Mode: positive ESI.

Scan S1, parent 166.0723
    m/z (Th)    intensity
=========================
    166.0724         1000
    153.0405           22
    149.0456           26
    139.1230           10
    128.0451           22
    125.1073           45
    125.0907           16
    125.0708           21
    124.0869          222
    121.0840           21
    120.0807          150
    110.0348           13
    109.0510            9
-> Best ion formula, uncertain: C6H8N5O+. Retention time: 163 s.

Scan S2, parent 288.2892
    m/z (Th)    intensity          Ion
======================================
    288.2894         1000 C17H38NO2+ precursor
    147.1238           24
    106.0862          232 C4H12NO2+ (C13H26 lost)
     88.0756          218   C4H10NO+
-> Composition C17H38NO2+; not identified further. Retention time: 204 s.
Ranked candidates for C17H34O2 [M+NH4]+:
  FA 17:0, CCCCCCCCCCCCCCCCC(=O)O (0.30)
  Methyl hexadecanoate, CCCCCCCCCCCCCCCC(=O)OC (0.20)
  other (0.50)

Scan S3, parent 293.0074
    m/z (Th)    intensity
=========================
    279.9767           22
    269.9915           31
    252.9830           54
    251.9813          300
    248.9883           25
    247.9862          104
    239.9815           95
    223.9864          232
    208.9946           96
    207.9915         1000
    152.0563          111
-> Neutral losses: CH3NO to 247.9862. Formula candidates: C8H9N2O8S+, score 0.49. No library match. Retention time: 175 s.

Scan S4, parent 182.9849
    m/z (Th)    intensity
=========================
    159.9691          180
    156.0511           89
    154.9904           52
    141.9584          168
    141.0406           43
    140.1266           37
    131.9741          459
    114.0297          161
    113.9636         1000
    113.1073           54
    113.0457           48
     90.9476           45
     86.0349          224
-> Likely inorganic or metal-containing ion. Retention time: 171 s.

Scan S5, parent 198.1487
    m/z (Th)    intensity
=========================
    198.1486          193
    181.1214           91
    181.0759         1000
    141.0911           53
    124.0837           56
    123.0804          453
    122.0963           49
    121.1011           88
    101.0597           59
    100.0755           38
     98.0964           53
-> Best ion formula, uncertain: C11H20NO2+. The call may need more than this one scan. Much of the strong signal is not assigned to this ion. Retention time: 188 s.

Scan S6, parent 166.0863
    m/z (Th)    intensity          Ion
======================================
    166.0860           33 C9H12NO2+ precursor
    131.0489           31
    124.0866           37
    121.0842          135
    120.0807         1000 C8H10N+ (CH2O2 lost)
    103.0542           46 C8H7+ (CH5NO2 lost)
    102.9702           41
     84.9598          186
-> [M+H]+ of C9H11NO2; a weak lead is Phenylalanine, NC(Cc1ccccc1)C(=O)O or something close to it. Class: Carboxylic acids and derivatives. Retention time: 387 s.
Ranked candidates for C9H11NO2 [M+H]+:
  Phenylalanine, NC(Cc1ccccc1)C(=O)O (0.44)
  other (0.56)

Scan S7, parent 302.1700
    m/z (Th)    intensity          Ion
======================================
    302.1698          270 C13H24N3O5+ precursor
    223.1692           25
    219.1751           25
    216.1420          172
    215.1392         1000 C10H19N2O3+ (C3H5NO2 lost)
    186.0956           37
    185.0919          504 C8H13N2O3+ (C5H11NO2 lost)
    158.1012           33
    157.0973          711 C7H13N2O2+ (C6H11NO3 lost)
    118.0860           43 C5H12NO2+ (C8H12N2O3 lost)
    116.0705           24
-> [M+H]+ of C13H23N3O5; a weak lead is Ser-Pro-Val, CC(C)C(NC(=O)C1CCCN1C(=O)C(N)CO)C(=O)O or something close to it. Class: Carboxylic acids and derivatives. Retention time: 313 s.
Ranked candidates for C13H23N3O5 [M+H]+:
  Ser-Pro-Val, CC(C)C(NC(=O)C1CCCN1C(=O)C(N)CO)C(=O)O (0.69)
  other (0.31)

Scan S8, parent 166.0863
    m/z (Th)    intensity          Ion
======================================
    166.0860           35 C9H12NO2+ precursor
    143.9968           28
    139.1230           20
    131.0489           38
    124.0870           34
    121.0841          148
    120.9806           31
    120.0807         1000 C8H10N+ phenylalanine immonium
    107.0490           22
    103.0543           39
    102.9702           91
     84.9597          424
-> [M+H]+ of C9H11NO2, probably Phenylalanine, NC(Cc1ccccc1)C(=O)O. Retention time: 403 s.
Ranked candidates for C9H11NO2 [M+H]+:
  Phenylalanine, NC(Cc1ccccc1)C(=O)O (0.83)
  other (0.17)

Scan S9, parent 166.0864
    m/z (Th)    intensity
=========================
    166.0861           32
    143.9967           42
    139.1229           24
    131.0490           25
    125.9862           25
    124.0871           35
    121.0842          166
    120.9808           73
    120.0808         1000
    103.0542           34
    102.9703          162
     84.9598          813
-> Neutral losses: CH2O2 to 120.0808. Small ions: 120.0808 C8H10N+. Formula: undetermined. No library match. Retention time: 434 s.

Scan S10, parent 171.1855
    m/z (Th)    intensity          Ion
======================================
    171.1855           66 C10H23N2+ precursor
    142.1463          102
    128.1430           28
    113.1073           37
    101.1153          107
    100.1120         1000 C6H14N+ (C4H9N lost)
     89.0710           41
-> Ion C10H23N2+, likely [M+H]+ of C10H22N2; structure open. Retention time: 371 s.

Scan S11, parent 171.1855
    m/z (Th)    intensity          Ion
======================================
    171.1855           60 C10H23N2+ precursor
    142.1464          107
    128.1435           25
    113.1072           33
    101.1153          101
    100.1120         1000 C6H14N+ (C4H9N lost)
     89.0708           36
-> Ion C10H23N2+, likely [M+H]+ of C10H22N2; structure open. Retention time: 336 s.

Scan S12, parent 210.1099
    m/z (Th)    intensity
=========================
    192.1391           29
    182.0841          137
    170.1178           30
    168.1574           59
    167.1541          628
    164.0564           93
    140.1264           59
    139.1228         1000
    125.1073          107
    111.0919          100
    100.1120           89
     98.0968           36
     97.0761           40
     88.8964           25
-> Small ions: 164.0564 C6H6N5O+, 100.1120 C6H14N+. Formula: undetermined. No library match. Retention time: 192 s.

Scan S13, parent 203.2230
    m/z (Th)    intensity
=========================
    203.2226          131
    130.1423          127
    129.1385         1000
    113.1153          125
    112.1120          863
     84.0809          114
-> Spermine, NCCCNCCCCNCCCN or a close isomer (C10H26N4, [M+H]+). Retention time: 277 s.

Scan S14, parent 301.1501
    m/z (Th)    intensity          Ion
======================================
    301.1508          292 C12H21N4O5+ precursor
    260.2757           65
    245.1339           70
    244.1289          335 C10H18N3O4+ (C2H3NO lost)
    220.9650           69
    162.0299           65 C7H4N3O2+ (C5H17NO3 lost)
    155.0811          539 C7H11N2O2+ (C5H10N2O3 lost)
    147.0762          247 C5H11N2O3+ (C7H10N2O2 lost)
    139.0211          109
    130.0499          100 C5H8NO3+ (C7H13N3O2 lost)
    127.0864         1000 C6H11N2O+ (C6H10N2O4 lost)
    121.9202           65
    112.0994          319
    108.9978           51
-> Best ion formula, uncertain: C12H21N4O5+. The call may need more than this one scan. Retention time: 361 s.
Ranked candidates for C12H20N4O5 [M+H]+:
  Gly-Pro-Gln, NCC(=O)N1CCCC1C(=O)NC(CCC(N)=O)C(=O)O (0.17)
  other (0.83)

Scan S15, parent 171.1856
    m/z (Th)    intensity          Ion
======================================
    171.1856           64 C10H23N2+ precursor
    142.1464          116
    130.0862           83
    128.1433           32
    113.1073           45 C6H13N2+ (C4H10 lost)
    101.1154          107
    100.1120         1000 C6H14N+ (C4H9N lost)
     89.0710           50
     84.0810           47 C5H10N+ (C5H13N lost)
-> Ion C10H23N2+, likely [M+H]+ of C10H22N2; structure open. Retention time: 387 s.

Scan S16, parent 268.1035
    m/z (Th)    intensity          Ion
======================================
    268.1036          122 C10H14N5O4+ precursor
    137.0457         1000 C5H5N4O+ (C5H9NO3 lost)
    136.0617          810 C5H6N5+ protonated adenine
-> [M+H]+ of C10H13N5O4, probably Adenosine, Nc1ncnc2c1ncn2C1OC(CO)C(O)C1O. Class: Purine nucleosides. Retention time: 150 s.
Ranked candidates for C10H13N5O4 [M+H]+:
  Adenosine, Nc1ncnc2c1ncn2C1OC(CO)C(O)C1O (0.80)
  other (0.20)

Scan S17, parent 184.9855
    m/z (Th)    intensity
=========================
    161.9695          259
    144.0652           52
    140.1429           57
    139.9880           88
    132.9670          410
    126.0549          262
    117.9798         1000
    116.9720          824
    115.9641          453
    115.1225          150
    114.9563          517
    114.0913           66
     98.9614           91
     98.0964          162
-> Likely inorganic or metal-containing ion. Retention time: 313 s.

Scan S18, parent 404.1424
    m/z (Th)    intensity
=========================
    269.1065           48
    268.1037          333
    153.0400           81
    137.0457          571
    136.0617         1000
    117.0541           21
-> Small ions: 137.0457 C5H5N4O+, 136.0617 C5H6N5+. Formula candidates: C15H18N9O5+, score 0.25; C15H26N5O4S2+, score 0.14. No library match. Retention time: 124 s.

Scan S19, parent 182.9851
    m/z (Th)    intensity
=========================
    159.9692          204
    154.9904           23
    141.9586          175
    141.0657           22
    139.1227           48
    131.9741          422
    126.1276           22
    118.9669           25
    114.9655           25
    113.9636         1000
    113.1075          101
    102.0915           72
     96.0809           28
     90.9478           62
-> Likely inorganic or metal-containing ion. Retention time: 241 s.

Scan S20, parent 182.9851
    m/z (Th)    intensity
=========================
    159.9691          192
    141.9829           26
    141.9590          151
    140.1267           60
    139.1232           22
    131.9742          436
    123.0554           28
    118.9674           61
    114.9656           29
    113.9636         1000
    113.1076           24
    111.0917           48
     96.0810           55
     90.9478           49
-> Likely inorganic or metal-containing ion. Retention time: 155 s.

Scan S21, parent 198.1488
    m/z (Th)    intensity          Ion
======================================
    198.1486         1000 C11H20NO2+ precursor
    183.9501           67
    163.1120          323 C11H15O+ (H2O + NH3 lost)
    137.1060           55
    123.0803          738 C8H11O+ (C3H9NO lost)
    111.9440           67
    100.0757          303 C5H10NO+ (C6H10O lost)
     92.8982           58
-> Ion C11H20NO2+, likely [M+H]+ of C11H19NO2; structure open. Retention time: 238 s.

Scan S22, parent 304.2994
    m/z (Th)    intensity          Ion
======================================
    304.3017         1000 C21H38N+ precursor
    256.2634          183
    246.1551           31
    213.2394           33
    212.2366          210 C14H30N+ (C7H8 lost)
    193.9357           33
    122.0813           49
    113.0593           53
     92.0578           31
     91.0542          555      C7H7+
     87.9711           27
-> Composition C21H38N+; not identified further. Class: Benzene and substituted derivatives. This scan alone may not settle the call. Retention time: 222 s.

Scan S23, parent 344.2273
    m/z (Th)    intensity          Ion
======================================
    327.2018          325 C14H31O8+ (NH3 lost)
    320.1353           49
    231.0258           48
    226.8544           50
    177.1126          185 C8H17O4+ (C6H17NO4 lost)
    134.0897           43
    133.0858          697   C6H13O3+
     89.0597         1000    C4H9O2+
-> Tentatively heptaethylene glycol, OCCOCCOCCOCCOCCOCCOCCO (C14H30O8, [M+NH4]+). Class: Organooxygen compounds. Retention time: 176 s.
Ranked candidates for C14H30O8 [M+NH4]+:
  heptaethylene glycol, OCCOCCOCCOCCOCCOCCOCCO (0.66)
  other (0.34)

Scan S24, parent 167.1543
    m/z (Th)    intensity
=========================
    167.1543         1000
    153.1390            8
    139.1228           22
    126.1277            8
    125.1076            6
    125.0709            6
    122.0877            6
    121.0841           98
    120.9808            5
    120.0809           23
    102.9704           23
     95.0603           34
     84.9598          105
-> Best ion formula, uncertain: C10H19N2+. Retention time: 380 s.

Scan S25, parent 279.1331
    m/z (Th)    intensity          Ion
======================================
    279.1334          852 C14H19N2O4+ precursor
    263.1031           63 C13H15N2O4+ (CH4 lost)
    259.2878           48
    149.0233           77 C8H5O3+ (C6H14N2O lost)
    133.0605          296 C4H9N2O3+ (C10H10O lost)
    120.0808         1000 C8H10N+ (C6H9NO4 lost)
    114.0763           41
     87.0551           48 C3H7N2O+ (C11H12O3 lost)
-> Best ion formula, uncertain: C14H19N2O4+. This scan alone may not settle the call. Retention time: 305 s.

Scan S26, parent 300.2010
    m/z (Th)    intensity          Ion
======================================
    284.1784           98
    283.1750          487 C12H27O7+ (NH3 lost)
    258.2558           53
    177.1123          104
    133.0856          678 C6H13O3+ (*CCOCCOCCO)
     90.0629           70
     89.0598         1000 C4H9O2+ (*CCOCCO)
-> [M+NH4]+ of C12H26O7, probably Hexaethylene glycol, OCCOCCOCCOCCOCCOCCO. Class: Organooxygen compounds. Retention time: 184 s.
Ranked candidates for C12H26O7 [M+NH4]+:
  Hexaethylene glycol, OCCOCCOCCOCCOCCOCCO (0.72)
  other (0.28)

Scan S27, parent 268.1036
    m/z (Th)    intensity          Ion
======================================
    268.1037          141 C10H14N5O4+ precursor
    137.0457          824 C5H5N4O+ (C5H9NO3 lost)
    136.0617         1000 C5H6N5+ (C5H8O4 lost)
-> [M+H]+ of C10H13N5O4; a weak lead is Adenosine, Nc1ncnc2c1ncn2C1OC(CO)C(O)C1O or something close to it. Retention time: 135 s.
Ranked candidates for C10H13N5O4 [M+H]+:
  Adenosine, Nc1ncnc2c1ncn2C1OC(CO)C(O)C1O (0.47)
  2-(hydroxymethyl)-5-(2-imino-1H-purin-9-yl)oxolane-3,4-diol, N=c1nc2c(c[nH]1)ncn2C1OC(CO)C(O)C1O (0.06)
  2-(6-aminopurin-9-yl)-5-methoxyoxolane-3,4-diol, COC1OC(n2cnc3c(N)ncnc32)C(O)C1O (0.04)
  other (0.43)

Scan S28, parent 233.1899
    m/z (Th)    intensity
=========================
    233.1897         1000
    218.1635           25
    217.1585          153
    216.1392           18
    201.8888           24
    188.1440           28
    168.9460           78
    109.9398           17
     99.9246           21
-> Best ion formula, uncertain: C16H25O+. This scan alone may not settle the call. Retention time: 197 s.

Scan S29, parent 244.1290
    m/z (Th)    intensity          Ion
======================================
    244.1290          775 C10H18N3O4+ precursor
    227.1033          148 C10H15N2O4+ (NH3 lost)
    148.0801           32
    147.0763         1000 C5H11N2O3+ (C5H7NO lost)
    130.0499          348 C5H8NO3+ (C5H10N2O lost)
    116.0711           23
    115.0867          107 C5H11N2O+ (C5H7NO3 lost)
     84.0445           43 C4H6NO+ (C6H12N2O3 lost)
-> Likely Pro-Gln, NC(=O)CCC(NC(=O)C1CCCN1)C(=O)O or a close isomer (C10H17N3O4, [M+H]+). Class: Carboxylic acids and derivatives. Retention time: 358 s.
Ranked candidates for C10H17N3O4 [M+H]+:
  Pro-Gln, NC(=O)CCC(NC(=O)C1CCCN1)C(=O)O (0.83)
  other (0.17)

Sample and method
Sample origin: Homo sapiens
Instrument: Q Exactive
Clinical group: cystic fibrosis
Treatment: tobramycin
Extract: methanol, then water/methanol 4:1
Method: HILIC positive DDA Q Exactive
Material: sputum
Data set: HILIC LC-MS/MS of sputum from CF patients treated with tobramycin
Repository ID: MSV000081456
